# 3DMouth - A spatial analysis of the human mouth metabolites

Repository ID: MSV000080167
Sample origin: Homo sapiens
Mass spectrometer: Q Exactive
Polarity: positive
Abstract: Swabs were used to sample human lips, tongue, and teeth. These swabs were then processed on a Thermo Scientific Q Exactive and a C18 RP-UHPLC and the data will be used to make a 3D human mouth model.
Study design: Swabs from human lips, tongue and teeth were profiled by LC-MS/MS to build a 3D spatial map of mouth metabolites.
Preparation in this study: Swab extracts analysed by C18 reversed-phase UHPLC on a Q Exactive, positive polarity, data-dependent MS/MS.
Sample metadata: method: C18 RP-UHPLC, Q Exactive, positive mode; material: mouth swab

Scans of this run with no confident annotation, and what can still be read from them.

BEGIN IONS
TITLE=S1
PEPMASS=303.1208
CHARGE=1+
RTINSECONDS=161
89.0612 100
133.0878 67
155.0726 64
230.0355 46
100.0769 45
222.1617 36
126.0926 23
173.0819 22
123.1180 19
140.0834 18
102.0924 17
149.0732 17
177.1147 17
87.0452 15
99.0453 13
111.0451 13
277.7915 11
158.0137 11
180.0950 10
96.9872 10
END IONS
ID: Small ions: 123.1180 C9H15+, 89.0612 C4H9O2+, 87.0452 C4H7O2+. Commonly read as 89.0612 (polyethylene glycol unit), though other structures fit.

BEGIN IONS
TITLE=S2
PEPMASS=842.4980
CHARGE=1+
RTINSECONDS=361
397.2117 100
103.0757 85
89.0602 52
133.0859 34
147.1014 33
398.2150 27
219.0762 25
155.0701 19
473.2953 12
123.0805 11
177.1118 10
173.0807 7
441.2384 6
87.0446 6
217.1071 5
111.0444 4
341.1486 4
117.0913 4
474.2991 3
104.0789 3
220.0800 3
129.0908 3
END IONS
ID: Small ions: 89.0602 C4H9O2+, 87.0446 C4H7O2+. Commonly read as 89.0602 (polyethylene glycol unit), though other structures fit.

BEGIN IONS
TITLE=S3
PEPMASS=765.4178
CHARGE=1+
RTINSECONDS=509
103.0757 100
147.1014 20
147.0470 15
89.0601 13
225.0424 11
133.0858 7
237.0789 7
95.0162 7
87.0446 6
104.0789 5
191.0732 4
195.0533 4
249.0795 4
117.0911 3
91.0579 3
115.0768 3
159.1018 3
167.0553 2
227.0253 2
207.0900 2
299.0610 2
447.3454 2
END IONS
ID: Small ions: 89.0601 C4H9O2+, 87.0446 C4H7O2+.
